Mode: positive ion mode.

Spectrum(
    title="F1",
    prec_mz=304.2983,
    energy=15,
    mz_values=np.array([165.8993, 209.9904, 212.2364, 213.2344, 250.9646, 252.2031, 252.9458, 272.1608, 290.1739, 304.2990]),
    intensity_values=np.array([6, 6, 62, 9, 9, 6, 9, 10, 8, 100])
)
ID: Tentatively Benzododecinium, CCCCCCCCCCCC[N+](C)(C)Cc1ccccc1 or a related isomer (C21H38N, [M]+). Class: Benzene and substituted derivatives. tR 268 s.
Ranked candidates for C21H38N [M]+: Benzododecinium, CCCCCCCCCCCC[N+](C)(C)Cc1ccccc1, p=0.56; none of these, p=0.44
Annotated peaks: 212.2364 C14H30N+ loss of C7H8; 304.2990 C21H38N+ precursor

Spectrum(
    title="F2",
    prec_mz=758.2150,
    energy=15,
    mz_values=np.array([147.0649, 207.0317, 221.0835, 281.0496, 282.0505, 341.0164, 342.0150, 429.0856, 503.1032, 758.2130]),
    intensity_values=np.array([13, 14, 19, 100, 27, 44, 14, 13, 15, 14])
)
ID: Likely siloxane background ion. tR 269 s.

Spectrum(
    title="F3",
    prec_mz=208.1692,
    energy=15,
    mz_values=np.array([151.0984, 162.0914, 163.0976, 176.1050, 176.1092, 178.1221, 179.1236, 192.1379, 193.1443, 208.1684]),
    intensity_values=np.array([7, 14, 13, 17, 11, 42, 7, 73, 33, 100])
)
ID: C13H22NO+; most likely C13H21NO as [M+H]+. No structure assigned. A better scan would help confirm this. tR 273 s.
Annotated peaks: 151.0984 C9H13NO+•; 178.1221 C11H16NO+ loss of C2H6; 192.1379 C12H18NO+ loss of CH4; 208.1684 C13H22NO+ precursor

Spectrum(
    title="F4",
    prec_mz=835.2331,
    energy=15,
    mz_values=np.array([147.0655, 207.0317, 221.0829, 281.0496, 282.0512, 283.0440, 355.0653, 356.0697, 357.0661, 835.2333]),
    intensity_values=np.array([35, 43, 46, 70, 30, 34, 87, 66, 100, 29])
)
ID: Likely siloxane background ion. tR 274 s.

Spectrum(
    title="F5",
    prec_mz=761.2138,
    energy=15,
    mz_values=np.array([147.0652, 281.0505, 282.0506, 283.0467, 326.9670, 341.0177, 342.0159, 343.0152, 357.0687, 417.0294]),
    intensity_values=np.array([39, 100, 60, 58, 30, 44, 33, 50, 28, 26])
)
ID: Likely siloxane background ion. A better scan would help confirm this. tR 274 s.

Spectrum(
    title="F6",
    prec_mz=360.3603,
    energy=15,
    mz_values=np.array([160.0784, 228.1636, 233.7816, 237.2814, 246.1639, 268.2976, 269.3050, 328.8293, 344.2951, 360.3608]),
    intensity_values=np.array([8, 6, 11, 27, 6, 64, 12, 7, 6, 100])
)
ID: Tentative composition C25H46N+. tR 277 s.

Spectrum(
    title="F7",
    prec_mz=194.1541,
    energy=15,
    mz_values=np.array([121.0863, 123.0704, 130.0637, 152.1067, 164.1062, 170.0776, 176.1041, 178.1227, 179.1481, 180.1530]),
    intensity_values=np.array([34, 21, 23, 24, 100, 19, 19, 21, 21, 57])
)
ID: Tentative composition C12H20NO+. A better scan would help confirm this. Much of the strong signal is not assigned to this ion. tR 278 s.

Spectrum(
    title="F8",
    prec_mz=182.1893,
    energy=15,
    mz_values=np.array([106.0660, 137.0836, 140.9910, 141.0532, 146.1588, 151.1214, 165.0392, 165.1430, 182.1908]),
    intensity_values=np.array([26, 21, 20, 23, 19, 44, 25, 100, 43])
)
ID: Tentative composition C12H24N+. Much of the strong signal is not assigned to this ion. tR 283 s.

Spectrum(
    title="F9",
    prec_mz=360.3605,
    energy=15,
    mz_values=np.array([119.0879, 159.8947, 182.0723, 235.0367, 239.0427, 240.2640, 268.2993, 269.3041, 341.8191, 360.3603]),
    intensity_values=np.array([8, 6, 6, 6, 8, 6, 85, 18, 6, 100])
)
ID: Tentatively Cetalkonium, CCCCCCCCCCCCCCCC[N+](C)(C)Cc1ccccc1 or a related isomer (C25H46N, [M]+). Class: Benzene and substituted derivatives. tR 293 s.
Ranked candidates for C25H46N [M]+: Cetalkonium, CCCCCCCCCCCCCCCC[N+](C)(C)Cc1ccccc1, p=0.62; none of these, p=0.38
Annotated peaks: 268.2993 C18H38N+ loss of C7H8; 360.3603 C25H46N+ precursor

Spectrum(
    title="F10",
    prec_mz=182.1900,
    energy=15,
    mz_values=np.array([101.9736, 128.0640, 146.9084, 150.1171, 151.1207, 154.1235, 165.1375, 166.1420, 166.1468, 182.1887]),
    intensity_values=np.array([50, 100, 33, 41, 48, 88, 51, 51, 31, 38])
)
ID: No formula scored well. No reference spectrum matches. tR 297 s.

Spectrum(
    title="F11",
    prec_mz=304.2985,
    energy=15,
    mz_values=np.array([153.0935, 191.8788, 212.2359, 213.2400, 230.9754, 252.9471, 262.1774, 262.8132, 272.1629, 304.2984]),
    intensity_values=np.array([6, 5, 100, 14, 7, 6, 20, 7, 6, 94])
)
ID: Tentative composition C21H38N+. tR 300 s.

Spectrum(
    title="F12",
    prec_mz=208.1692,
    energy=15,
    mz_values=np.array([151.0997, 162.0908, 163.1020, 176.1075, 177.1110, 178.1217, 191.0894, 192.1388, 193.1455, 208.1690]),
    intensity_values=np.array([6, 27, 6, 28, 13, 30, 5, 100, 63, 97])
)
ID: Tentative composition C13H22NO+. tR 305 s.
Ranked candidates for C13H21NO [M+H]+: CC(C)(C)c1ccc(O)c(C(C)(C)C)n1 (in silico), p=0.13; none of these, p=0.87
Annotated peaks: 178.1217 C11H16NO+ loss of C2H6; 192.1388 C12H18NO+ loss of CH4; 193.1455 C12H19NO+•; 208.1690 C13H22NO+ precursor

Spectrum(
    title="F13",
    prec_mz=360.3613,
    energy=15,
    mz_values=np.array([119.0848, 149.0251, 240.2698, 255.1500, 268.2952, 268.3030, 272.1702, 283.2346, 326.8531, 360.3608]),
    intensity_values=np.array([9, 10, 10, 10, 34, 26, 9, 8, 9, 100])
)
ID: Tentative composition C25H46N+. tR 309 s.

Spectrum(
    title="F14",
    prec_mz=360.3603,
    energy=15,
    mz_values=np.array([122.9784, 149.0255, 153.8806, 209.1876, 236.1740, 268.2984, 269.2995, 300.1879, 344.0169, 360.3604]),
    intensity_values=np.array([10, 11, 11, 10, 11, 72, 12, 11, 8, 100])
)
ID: Tentatively Cetalkonium, CCCCCCCCCCCCCCCC[N+](C)(C)Cc1ccccc1 or a related isomer (C25H46N, [M]+). tR 325 s.

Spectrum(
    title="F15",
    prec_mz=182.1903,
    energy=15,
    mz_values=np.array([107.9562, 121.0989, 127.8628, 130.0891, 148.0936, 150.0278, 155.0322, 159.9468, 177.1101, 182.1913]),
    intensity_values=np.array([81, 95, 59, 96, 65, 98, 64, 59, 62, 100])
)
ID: Tentative composition C12H24N+. A better scan would help confirm this. Much of the strong signal is not assigned to this ion. tR 328 s.

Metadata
Instrument: Waters SYNAPT G2-S
